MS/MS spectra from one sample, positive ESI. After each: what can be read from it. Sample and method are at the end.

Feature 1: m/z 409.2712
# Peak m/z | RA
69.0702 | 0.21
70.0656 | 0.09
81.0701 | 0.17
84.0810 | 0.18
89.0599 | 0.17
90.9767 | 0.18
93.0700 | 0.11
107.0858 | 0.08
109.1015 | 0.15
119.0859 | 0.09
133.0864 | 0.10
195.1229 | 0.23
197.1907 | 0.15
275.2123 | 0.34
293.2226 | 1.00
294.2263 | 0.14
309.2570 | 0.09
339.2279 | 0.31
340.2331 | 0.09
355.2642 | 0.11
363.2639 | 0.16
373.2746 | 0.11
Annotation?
Fragments with one fitting formula: 133.0864 C6H13O3+, 119.0859 C9H11+, 109.1015 C8H13+, 107.0858 C8H11+, 93.0700 C7H9+, 89.0599 C4H9O2+, 84.0810 C5H10N+, 81.0701 C6H9+, 70.0656 C4H8N+, 69.0702 C5H9+. Ranked ion formulas (unconfirmed): C22H37N2O5+, score 0.31. RT 291 s.

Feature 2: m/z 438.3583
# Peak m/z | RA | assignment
62.0605 | 0.22 | 
67.0546 | 0.10 | C5H7+
81.0700 | 0.19 | C6H9+
91.8905 | 0.21 | 
91.8933 | 0.11 | 
95.0856 | 0.15 | C7H11+
97.1013 | 0.11 | C7H13+
99.0806 | 0.09 | C6H11O+
105.0699 | 0.10 | C8H9+
109.1014 | 0.10 | C8H13+
133.0865 | 0.08 | 
133.1016 | 0.10 | C10H13+
134.9846 | 0.08 | 
136.0409 | 0.08 | 
147.1169 | 0.10 | C11H15+
152.9950 | 0.11 | 
155.0111 | 0.08 | 
162.9796 | 0.11 | 
180.9899 | 1.00 | 
237.0526 | 0.13 | 
294.1758 | 0.07 | 
299.2581 | 0.98 | C18H35O3+ (loss of C8H13NO)
What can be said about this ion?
Ion formula probably C26H48NO4+. RT 299 s.

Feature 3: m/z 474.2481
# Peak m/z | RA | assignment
69.0704 | 0.07 | C5H9+
80.9480 | 0.06 | 
91.8916 | 0.18 | 
95.0858 | 0.07 | C7H11+
105.0338 | 0.83 | C7H5O+
117.0704 | 0.07 | C9H9+
129.0704 | 0.13 | C10H9+
135.1172 | 0.07 | C10H15+
141.0704 | 0.08 | C11H9+
145.0652 | 0.11 | C10H9O+
149.0600 | 1.00 | C9H9O2+
167.0861 | 0.09 | C13H11+
173.1323 | 0.07 | C13H17+
183.1176 | 0.26 | C14H15+
211.1128 | 0.21 | C15H15O+
247.1330 | 0.90 | C15H19O3+
248.1365 | 0.15 | 
265.1432 | 0.40 | C15H21O4+
291.1595 | 0.78 | C17H23O4+ (loss of C9H13NO3)
292.1630 | 0.14 | 
374.2599 | 0.07 | 
444.3702 | 0.07 | 
Identity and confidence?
C26H36NO7+; most likely C26H32O7 as [M+NH4]+. No structure assigned. RT 330 s.

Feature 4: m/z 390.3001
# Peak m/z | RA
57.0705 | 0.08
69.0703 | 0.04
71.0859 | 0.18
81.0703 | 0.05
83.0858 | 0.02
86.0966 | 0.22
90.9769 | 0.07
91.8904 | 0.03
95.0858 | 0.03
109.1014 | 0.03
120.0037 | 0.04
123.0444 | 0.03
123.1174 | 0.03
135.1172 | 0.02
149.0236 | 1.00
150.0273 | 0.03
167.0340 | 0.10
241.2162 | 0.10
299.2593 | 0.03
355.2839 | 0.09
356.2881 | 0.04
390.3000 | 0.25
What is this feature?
Ranked ion formulas (unconfirmed): C24H40NO3+, score 0.50. Top candidate: [M+H]+ of C24H39NO3. If C24H40NO3+: fragments: 241.2162 C15H29O2+, 149.0236 C8H5O3+, 86.0966 C5H12N+, 81.0703 C6H9+, 71.0859 C5H11+, 57.0705 C4H9+. RT 349 s.

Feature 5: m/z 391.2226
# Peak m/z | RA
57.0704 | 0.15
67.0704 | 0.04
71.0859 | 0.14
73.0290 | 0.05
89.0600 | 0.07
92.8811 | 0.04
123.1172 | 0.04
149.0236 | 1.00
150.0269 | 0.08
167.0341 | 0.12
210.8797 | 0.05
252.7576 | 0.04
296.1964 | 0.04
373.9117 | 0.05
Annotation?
Fragments with one fitting formula: 89.0600 C4H9O2+, 71.0859 C5H11+, 57.0704 C4H9+. Ranked ion formulas (unconfirmed): C21H31N2O5+, score 0.46. RT 436 s.

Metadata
Organism or sample type: Homo sapiens
Acquired on: Q Exactive
Study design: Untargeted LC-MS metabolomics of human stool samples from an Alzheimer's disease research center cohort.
Material: stool
Title: U19 Stanford ADRC Samples
